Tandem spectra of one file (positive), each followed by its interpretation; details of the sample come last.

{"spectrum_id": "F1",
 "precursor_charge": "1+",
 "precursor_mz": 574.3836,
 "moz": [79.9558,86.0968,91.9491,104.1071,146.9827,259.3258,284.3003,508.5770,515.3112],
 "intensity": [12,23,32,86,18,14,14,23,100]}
Ion C28H58NNaO7P+, likely [M+Na]+ of C28H58NO7P; structure open. Likely class: Glycerophospholipids. (p = 0.87). Observed at 5.1 min. Energy setting: 27.5.
Peaks: 86.0968 C5H12N+; 104.1071 C5H14NO+; 146.9827 C2H5NaO4P+; 515.3112 C25H49NaO7P+
Structure candidates for C28H58NO7P [M+Na]+, most likely first: CC(C)CCCCCCCCCCCCCC(C)CC(=O)OCC(O)COP(=O)([O-])OCC[N+](C)(C)C 15%; not listed 85%

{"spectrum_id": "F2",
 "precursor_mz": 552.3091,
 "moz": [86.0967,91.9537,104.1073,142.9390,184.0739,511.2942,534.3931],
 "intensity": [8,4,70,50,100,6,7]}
Fragments with one fitting formula: 104.1073 C5H14NO+, 86.0967 C5H12N+. The spectrum may be mixed. Observed at 5.1 min. Energy setting: 27.5.

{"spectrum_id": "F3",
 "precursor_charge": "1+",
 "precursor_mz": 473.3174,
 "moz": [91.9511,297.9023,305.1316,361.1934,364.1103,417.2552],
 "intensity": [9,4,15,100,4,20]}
Tentative composition C29H46O3P+. (p = 0.72). Observed at 5.1 min. Energy setting: 27.5.
Peaks: 305.1316 C17H22O3P+; 361.1934 C21H30O3P+; 417.2552 C25H38O3P+
Structure candidates for C29H45O3P [M+H]+, most likely first: CC(C)(C)c1ccc(OP(C)(=O)Oc2ccc(C(C)(C)C)cc2C(C)(C)C)c(C(C)(C)C)c1 30%; bis(2,4-ditert-butylphenyl) methyl phosphite, COP(Oc1ccc(C(C)(C)C)cc1C(C)(C)C)Oc1ccc(C(C)(C)C)cc1C(C)(C)C 11%; Cc1cc(C(C)(C)C)c(OP(O)Oc2ccc(C(C)(C)C)cc2C(C)(C)C)c(C(C)(C)C)c1 4%; Cc1cc(C(C)(C)C)cc(C(C)(C)C)c1OP(O)Oc1ccc(C(C)(C)C)cc1C(C)(C)C 3%; not listed 52%

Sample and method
Organism: Mus musculus
Instrument: Thermo Q Exactive Orbitrap
Study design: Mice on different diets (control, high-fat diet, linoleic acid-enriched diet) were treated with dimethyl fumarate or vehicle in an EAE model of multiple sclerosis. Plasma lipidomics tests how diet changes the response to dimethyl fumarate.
Sample metadata: treatment: dimethyl fumarate; medium: high-fat diet; material: blood plasma; sample source: Plasma; diet: HFD
Data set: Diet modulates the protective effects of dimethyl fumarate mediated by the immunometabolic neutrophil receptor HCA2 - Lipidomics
